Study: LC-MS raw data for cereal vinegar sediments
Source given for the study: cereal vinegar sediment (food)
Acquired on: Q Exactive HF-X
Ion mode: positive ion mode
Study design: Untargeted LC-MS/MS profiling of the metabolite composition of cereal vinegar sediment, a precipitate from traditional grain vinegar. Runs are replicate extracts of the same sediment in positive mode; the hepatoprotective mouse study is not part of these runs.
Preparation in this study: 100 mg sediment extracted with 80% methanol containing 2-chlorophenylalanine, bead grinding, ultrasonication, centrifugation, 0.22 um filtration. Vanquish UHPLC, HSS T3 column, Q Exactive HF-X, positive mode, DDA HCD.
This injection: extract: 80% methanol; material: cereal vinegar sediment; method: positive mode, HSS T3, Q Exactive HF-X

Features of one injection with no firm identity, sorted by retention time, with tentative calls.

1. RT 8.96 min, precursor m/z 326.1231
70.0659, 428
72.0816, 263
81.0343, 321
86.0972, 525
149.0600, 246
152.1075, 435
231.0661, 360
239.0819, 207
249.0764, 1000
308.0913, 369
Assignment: Ranked ion formulas (unconfirmed): C15H20NO7+ (score 0.73, explains 76%). Under C15H20NO7+: fragment formulas: 249.0764 C13H13O5+, 231.0661 C13H11O4+, 152.1075 C9H14NO+, 149.0600 C9H9O2+, 86.0972 C5H12N+, 81.0343 C5H5O+, 72.0816 C4H10N+, 70.0659 C4H8N+. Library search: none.

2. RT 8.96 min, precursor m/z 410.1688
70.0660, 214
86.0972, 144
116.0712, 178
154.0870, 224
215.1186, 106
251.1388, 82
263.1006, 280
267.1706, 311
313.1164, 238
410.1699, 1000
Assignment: Tentative composition C20H25N3NaO5+. This ion alone may not settle the call. Confidence 0.52.
Peak assignments: 410.1699 C20H25N3NaO5+ (precursor); 313.1164 C15H18N2NaO4+; 267.1706 C14H23N2O3+; 263.1006 C11H16N2NaO4+; 215.1186 C13H15N2O+; 154.0870 C8H12NO2+; 116.0712 C5H10NO2+; 86.0972 C5H12N+; 70.0660 C4H8N+

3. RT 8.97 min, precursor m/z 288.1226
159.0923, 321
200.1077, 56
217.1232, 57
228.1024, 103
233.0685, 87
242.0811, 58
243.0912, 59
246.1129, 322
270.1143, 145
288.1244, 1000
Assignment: Tentative composition C16H18NO4+. Confidence 0.72.
Peak assignments: 288.1244 C16H18NO4+ (precursor); 270.1143 C16H16NO3+; 246.1129 C14H16NO3+; 233.0685 C12H11NO4+•; 228.1024 C14H14NO2+; 217.1232 C14H17O2+; 200.1077 C13H14NO+

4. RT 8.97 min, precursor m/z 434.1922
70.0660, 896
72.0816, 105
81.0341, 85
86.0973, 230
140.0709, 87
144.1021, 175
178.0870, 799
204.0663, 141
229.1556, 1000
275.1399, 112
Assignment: Tentative composition C21H28N3O7+. This ion alone may not settle the call. Confidence 0.69.
Peak assignments: 275.1399 C15H19N2O3+; 229.1556 C11H21N2O3+; 204.0663 C11H10NO3+; 178.0870 C10H12NO2+; 144.1021 C7H14NO2+; 140.0709 C7H10NO2+; 86.0973 C5H12N+; 81.0341 C5H5O+; 72.0816 C4H10N+; 70.0660 C4H8N+

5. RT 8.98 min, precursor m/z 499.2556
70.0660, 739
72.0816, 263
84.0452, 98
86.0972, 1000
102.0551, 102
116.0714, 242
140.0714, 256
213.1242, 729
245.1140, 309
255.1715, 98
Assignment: Tentative composition C26H35N4O6+. This ion alone may not settle the call. Confidence 0.51.
Peak assignments: 255.1715 C13H23N2O3+; 245.1140 C10H17N2O5+; 213.1242 C10H17N2O3+; 140.0714 C7H10NO2+; 116.0714 C5H10NO2+; 102.0551 C4H8NO2+; 86.0972 C5H12N+; 84.0452 C4H6NO+; 72.0816 C4H10N+; 70.0660 C4H8N+

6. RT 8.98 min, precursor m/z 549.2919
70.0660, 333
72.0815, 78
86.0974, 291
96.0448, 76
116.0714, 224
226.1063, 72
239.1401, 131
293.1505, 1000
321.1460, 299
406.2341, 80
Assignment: Fragments with one fitting formula: 116.0714 C5H10NO2+, 96.0448 C5H6NO+, 72.0815 C4H10N+, 70.0660 C4H8N+. No formula scored well. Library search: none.

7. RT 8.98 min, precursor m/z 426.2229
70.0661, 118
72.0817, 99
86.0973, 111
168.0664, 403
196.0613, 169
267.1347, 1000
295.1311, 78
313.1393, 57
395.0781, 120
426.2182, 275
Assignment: Likely formula C20H31N3O7 ([M+H]+, ion C20H32N3O7+). Confidence 0.83.
Peak assignments: 295.1311 C14H19N2O5+; 267.1347 C13H19N2O4+; 196.0613 C9H10NO4+; 168.0664 C8H10NO3+; 86.0973 C5H12N+; 72.0817 C4H10N+; 70.0661 C4H8N+

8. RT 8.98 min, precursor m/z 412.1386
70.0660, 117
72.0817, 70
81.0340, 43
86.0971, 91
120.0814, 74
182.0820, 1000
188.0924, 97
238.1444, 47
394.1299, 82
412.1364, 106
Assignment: Ranked ion formulas (unconfirmed): C22H22NO7+ (score 0.90, explains 75%). Top candidate: [M+H]+ of C22H21NO7. Under C22H22NO7+: assigned ions: 394.1299 C22H20NO6+, 188.0924 C8H14NO4+, 182.0820 C9H12NO3+, 120.0814 C8H10N+, 86.0971 C5H12N+, 81.0340 C5H5O+, 72.0817 C4H10N+, 70.0660 C4H8N+. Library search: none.

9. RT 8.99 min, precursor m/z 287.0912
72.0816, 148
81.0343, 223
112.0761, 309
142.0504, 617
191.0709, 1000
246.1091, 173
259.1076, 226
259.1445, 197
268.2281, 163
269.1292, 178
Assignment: Fragments with one fitting formula: 142.0504 C6H8NO3+, 112.0761 C6H10NO+, 81.0343 C5H5O+, 72.0816 C4H10N+. No formula scored well. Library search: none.

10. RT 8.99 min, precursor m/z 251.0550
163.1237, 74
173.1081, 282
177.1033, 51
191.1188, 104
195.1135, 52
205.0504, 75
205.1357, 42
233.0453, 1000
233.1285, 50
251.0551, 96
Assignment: Likely formula C12H10O6 ([M+H]+, ion C12H11O6+). Confidence 0.73.
Peak assignments: 251.0551 C12H11O6+ (precursor); 233.0453 C12H9O5+; 205.0504 C11H9O4+

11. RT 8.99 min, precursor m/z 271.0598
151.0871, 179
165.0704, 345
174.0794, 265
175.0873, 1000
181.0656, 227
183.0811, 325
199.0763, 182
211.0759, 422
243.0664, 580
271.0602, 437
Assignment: Mass differences fit CO to 243.0664. Fragments with one fitting formula: 151.0871 C8H11N2O+. No formula scored well. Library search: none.

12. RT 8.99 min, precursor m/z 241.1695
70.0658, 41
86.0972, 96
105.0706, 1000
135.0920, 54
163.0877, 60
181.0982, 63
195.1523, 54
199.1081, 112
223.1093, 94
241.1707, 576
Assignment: Ranked ion formulas (unconfirmed): C16H21N2+ (score 0.50, explains 41%). Top candidate: [M+H]+ of C16H20N2. Under C16H21N2+: main product ions: 135.0920 C8H11N2+, 105.0706 C8H9+, 86.0972 C5H12N+, 70.0658 C4H8N+. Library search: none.

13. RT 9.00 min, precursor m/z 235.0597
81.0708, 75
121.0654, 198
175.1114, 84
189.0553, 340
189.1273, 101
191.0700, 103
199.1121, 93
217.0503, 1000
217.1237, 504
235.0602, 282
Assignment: Likely formula C12H10O5 ([M+H]+, ion C12H11O5+). Confidence 0.74.
Peak assignments: 235.0602 C12H11O5+ (precursor); 217.0503 C12H9O4+; 189.0553 C11H9O3+; 121.0654 C8H9O+

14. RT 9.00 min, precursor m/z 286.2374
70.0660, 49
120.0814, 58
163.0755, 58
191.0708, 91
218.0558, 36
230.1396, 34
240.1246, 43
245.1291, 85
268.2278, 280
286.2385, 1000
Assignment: Mass differences fit H2O to 268.2278. No formula scored well. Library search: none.

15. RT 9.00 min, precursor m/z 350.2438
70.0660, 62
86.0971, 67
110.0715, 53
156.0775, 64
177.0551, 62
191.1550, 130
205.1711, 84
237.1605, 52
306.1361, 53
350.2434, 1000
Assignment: Ranked ion formulas (unconfirmed): C19H32N3O3+ (score 0.59, explains 68%). Top candidate: [M+H]+ of C19H31N3O3. Under C19H32N3O3+: fragments: 237.1605 C13H21N2O2+, 205.1711 C13H21N2+, 191.1550 C12H19N2+, 177.0551 C10H9O3+, 156.0775 C6H10N3O2+, 110.0715 C5H8N3+, 86.0971 C5H12N+, 70.0660 C4H8N+. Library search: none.

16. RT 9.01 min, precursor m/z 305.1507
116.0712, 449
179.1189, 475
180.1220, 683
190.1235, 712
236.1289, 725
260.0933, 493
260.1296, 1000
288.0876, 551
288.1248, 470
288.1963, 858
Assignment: Mass differences fit NH3 to 288.1248, CH3NO to 260.1296, C2H7N to 260.0933. Fragments with one fitting formula: 116.0712 C5H10NO2+. No formula scored well. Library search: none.

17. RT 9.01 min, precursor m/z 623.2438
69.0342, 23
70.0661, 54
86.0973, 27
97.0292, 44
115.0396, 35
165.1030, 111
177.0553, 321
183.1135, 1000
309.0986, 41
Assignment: Fragments with one fitting formula: 165.1030 C9H13N2O+. Ranked ion formulas (unconfirmed): C29H39N2O13+ (score 0.26, explains 94%). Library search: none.

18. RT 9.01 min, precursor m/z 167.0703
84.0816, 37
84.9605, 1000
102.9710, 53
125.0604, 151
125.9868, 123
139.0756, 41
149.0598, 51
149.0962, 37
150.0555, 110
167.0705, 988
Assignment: Likely formula C9H10O3 ([M+H]+, ion C9H11O3+).

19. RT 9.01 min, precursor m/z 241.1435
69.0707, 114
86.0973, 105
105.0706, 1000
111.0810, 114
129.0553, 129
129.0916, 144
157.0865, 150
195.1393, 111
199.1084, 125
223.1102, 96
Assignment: Mass differences fit CH2O2 to 195.1393. Fragments with one fitting formula: 157.0865 C8H13O3+, 129.0916 C7H13O2+, 129.0553 C6H9O3+, 111.0810 C7H11O+, 105.0706 C8H9+, 86.0973 C5H12N+, 69.0707 C5H9+. No formula scored well. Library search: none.

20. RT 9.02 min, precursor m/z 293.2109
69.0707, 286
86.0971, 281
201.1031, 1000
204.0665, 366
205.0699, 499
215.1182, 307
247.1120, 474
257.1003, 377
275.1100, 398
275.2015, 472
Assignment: Mass differences fit H2O to 275.2015. Fragments with one fitting formula: 86.0971 C5H12N+, 69.0707 C5H9+. No formula scored well. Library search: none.

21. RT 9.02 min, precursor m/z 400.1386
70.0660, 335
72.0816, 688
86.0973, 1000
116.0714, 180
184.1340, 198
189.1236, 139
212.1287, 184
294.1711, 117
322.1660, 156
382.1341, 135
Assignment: Fragments with one fitting formula: 116.0714 C5H10NO2+, 86.0973 C5H12N+, 72.0816 C4H10N+, 70.0660 C4H8N+. No formula scored well. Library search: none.

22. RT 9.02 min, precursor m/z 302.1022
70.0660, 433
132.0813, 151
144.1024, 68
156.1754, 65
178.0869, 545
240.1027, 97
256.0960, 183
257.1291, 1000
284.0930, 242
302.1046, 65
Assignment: Likely formula C16H15NO5 ([M+H]+, ion C16H16NO5+). Confidence 0.72.
Peak assignments: 302.1046 C16H16NO5+ (precursor); 284.0930 C16H14NO4+; 240.1027 C15H14NO2+; 178.0869 C10H12NO2+; 132.0813 C9H10N+; 70.0660 C4H8N+

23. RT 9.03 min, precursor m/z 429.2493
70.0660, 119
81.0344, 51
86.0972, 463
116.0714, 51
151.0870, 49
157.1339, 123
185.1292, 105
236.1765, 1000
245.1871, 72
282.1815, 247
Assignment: Fragments with one fitting formula: 157.1339 C8H17N2O+, 116.0714 C5H10NO2+, 86.0972 C5H12N+, 81.0344 C5H5O+, 70.0660 C4H8N+. Ranked ion formulas (unconfirmed): C23H33N4O4+ (score 0.34, explains 80%). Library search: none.

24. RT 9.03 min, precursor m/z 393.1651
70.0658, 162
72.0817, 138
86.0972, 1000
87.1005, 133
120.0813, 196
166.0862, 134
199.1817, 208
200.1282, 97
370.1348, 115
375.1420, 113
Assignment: Tentative composition C19H25N2O7+. Confidence 0.72.
Peak assignments: 200.1282 C10H18NO3+; 166.0862 C9H12NO2+; 120.0813 C8H10N+; 86.0972 C5H12N+; 72.0817 C4H10N+; 70.0658 C4H8N+

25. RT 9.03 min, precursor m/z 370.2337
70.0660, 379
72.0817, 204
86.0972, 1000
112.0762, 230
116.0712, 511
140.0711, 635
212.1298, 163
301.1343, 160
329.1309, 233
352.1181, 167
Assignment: Tentative composition C18H32N3O5+. Confidence 0.55.
Peak assignments: 212.1298 C11H18NO3+; 140.0711 C7H10NO2+; 116.0712 C5H10NO2+; 112.0762 C6H10NO+; 86.0972 C5H12N+; 72.0817 C4H10N+; 70.0660 C4H8N+

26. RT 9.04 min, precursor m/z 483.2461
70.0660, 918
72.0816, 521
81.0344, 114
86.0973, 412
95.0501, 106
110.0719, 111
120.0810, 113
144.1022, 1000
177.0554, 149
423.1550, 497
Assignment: Fragments with one fitting formula: 144.1022 C7H14NO2+, 120.0810 C8H10N+, 110.0719 C5H8N3+, 86.0973 C5H12N+, 81.0344 C5H5O+, 72.0816 C4H10N+, 70.0660 C4H8N+. No formula scored well. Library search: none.

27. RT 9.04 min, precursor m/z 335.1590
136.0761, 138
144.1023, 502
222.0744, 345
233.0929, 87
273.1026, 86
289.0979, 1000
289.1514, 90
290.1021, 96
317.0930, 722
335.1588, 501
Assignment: Fragments with one fitting formula: 144.1023 C7H14NO2+, 136.0761 C8H10NO+. No formula scored well. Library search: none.

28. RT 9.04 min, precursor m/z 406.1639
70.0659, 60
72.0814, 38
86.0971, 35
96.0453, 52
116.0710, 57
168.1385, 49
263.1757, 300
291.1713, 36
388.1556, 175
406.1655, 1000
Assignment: Mass differences fit H2O to 388.1556. Fragments with one fitting formula: 116.0710 C5H10NO2+, 96.0453 C5H6NO+, 86.0971 C5H12N+, 72.0814 C4H10N+, 70.0659 C4H8N+. Ranked ion formulas (unconfirmed): C16H28N3O7S+ (score 0.45, explains 80%). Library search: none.

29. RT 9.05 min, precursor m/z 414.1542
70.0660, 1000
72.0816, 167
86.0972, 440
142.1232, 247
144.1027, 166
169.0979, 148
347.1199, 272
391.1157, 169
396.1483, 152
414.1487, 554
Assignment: Fragments with one fitting formula: 169.0979 C8H13N2O2+, 144.1027 C7H14NO2+, 142.1232 C8H16NO+, 86.0972 C5H12N+, 72.0816 C4H10N+, 70.0660 C4H8N+. No formula scored well. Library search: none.

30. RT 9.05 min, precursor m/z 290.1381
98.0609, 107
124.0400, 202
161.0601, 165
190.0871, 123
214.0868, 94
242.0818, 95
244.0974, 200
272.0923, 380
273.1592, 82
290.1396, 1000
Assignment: Tentative composition C16H20NO4+. This scan alone may not settle the call. Confidence 0.82.
Peak assignments: 290.1396 C16H20NO4+ (precursor); 244.0974 C14H14NO3+; 242.0818 C14H12NO3+; 214.0868 C13H12NO2+; 190.0871 C11H12NO2+; 161.0601 C10H9O2+; 124.0400 C6H6NO2+; 98.0609 C5H8NO+

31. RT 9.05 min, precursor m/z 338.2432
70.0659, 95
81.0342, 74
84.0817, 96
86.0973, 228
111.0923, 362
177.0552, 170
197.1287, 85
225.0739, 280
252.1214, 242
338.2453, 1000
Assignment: Fragments with one fitting formula: 111.0923 C6H11N2+, 86.0973 C5H12N+, 84.0817 C5H10N+, 81.0342 C5H5O+, 70.0659 C4H8N+. No formula scored well. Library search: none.

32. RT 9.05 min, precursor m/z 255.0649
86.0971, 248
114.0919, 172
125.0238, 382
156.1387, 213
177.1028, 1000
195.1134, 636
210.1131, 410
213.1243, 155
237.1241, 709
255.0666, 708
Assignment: Reads as calcium adduct ion (CaC6H18N3O3Cl+). Confidence 0.54.

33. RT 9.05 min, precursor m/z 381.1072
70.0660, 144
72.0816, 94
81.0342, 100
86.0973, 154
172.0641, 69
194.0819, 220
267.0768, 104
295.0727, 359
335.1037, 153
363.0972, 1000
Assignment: Mass differences fit CH2O2 to 335.1037. Fragments with one fitting formula: 86.0973 C5H12N+, 81.0342 C5H5O+, 72.0816 C4H10N+, 70.0660 C4H8N+. No formula scored well. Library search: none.

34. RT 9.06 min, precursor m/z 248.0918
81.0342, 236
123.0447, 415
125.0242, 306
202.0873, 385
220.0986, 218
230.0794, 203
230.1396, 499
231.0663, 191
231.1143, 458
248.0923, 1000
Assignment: Tentative composition C13H14NO4+. Confidence 0.72.
Peak assignments: 248.0923 C13H14NO4+ (precursor); 231.0663 C13H11O4+; 220.0986 C12H14NO3+; 202.0873 C12H12NO2+; 125.0242 C6H5O3+; 123.0447 C7H7O2+; 81.0342 C5H5O+
